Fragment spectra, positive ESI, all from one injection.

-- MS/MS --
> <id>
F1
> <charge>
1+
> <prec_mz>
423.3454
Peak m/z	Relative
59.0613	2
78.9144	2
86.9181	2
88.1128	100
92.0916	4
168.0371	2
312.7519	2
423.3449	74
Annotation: Fragments with one fitting formula: 88.1128 C5H14N+. No confident formula. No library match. tR 213 s.

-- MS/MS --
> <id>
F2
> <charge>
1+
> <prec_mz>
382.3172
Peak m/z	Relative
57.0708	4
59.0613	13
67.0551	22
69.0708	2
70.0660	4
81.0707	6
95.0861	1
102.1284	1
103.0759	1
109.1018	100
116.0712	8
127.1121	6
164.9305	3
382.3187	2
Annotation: Fragments with one fitting formula: 116.0712 C5H10NO2+, 109.1018 C8H13+, 81.0707 C6H9+, 67.0551 C5H7+, 59.0613 C2H7N2+. No confident formula. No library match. tR 215 s.

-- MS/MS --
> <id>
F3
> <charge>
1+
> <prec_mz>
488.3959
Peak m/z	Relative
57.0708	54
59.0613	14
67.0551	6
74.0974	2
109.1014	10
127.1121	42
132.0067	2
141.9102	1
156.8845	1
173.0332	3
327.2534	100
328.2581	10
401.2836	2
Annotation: Ion formula probably C27H54NO6+. tR 215 s.
Peaks:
  57.0708 C4H9+
  67.0551 C5H7+
  109.1014 C8H13+
  127.1121 C8H15O+
  327.2534 C19H35O4+

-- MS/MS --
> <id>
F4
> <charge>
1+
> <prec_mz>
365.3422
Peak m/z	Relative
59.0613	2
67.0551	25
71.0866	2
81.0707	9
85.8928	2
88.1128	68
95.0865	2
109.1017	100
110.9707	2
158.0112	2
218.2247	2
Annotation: Ion formula probably C24H45O2+. Another ion of the same compound would help confirm this. Estimated probability 0.76. tR 216 s.
Peaks:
  67.0551 C5H7+
  81.0707 C6H9+
  109.1017 C8H13+

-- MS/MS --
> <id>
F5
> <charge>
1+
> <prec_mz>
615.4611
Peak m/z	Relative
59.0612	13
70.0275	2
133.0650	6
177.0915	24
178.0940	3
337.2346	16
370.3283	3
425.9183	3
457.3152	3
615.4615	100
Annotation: Ion formula probably C36H64NaO6+. This scan alone may not settle the call. tR 216 s.

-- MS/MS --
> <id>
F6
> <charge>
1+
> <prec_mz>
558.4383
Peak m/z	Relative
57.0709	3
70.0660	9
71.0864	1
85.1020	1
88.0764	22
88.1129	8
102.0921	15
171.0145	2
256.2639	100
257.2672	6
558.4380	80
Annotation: Ion formula probably C31H60NO7+. This scan alone may not settle the call. Estimated probability 0.84. tR 219 s.
Peaks:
  256.2639 C16H34NO+
  558.4380 C31H60NO7+ precursor

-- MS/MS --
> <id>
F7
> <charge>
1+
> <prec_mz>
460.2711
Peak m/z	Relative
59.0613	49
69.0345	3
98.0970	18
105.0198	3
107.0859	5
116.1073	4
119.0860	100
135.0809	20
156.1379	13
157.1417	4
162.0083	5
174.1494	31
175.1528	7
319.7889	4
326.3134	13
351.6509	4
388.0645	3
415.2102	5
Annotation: Fragments with one fitting formula: 135.0809 C9H11O+, 119.0860 C9H11+, 107.0859 C8H11+, 98.0970 C6H12N+, 59.0613 C2H7N2+. Candidate ion formulas, none certain: C27H34N5O2+ 0.15. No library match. tR 221 s.

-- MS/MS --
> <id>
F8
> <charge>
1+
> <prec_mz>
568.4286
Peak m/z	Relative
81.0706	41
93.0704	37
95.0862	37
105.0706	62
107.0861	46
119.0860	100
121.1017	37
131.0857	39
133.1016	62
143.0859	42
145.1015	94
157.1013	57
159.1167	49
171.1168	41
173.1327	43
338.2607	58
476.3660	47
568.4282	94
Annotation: Fragments with one fitting formula: 173.1327 C13H17+, 157.1013 C12H13+, 145.1015 C11H13+, 143.0859 C11H11+, 133.1016 C10H13+, 131.0857 C10H11+, 121.1017 C9H13+, 119.0860 C9H11+, 107.0861 C8H11+, 105.0706 C8H9+, 95.0862 C7H11+, 93.0704 C7H9+, 81.0706 C6H9+. No confident formula. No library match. tR 222 s.

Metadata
Source: Homo sapiens
Study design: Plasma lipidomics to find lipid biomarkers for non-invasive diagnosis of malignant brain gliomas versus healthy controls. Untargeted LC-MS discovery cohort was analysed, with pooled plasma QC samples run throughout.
Run details: method: positive mode (ESI+); material: plasma; extract: chloroform/methanol (2:1)
Project: Metabolic detection of malignant brain gliomas through lipidomic analysis
Tags: Malignant brain gliomas, Lipidomics
Accession: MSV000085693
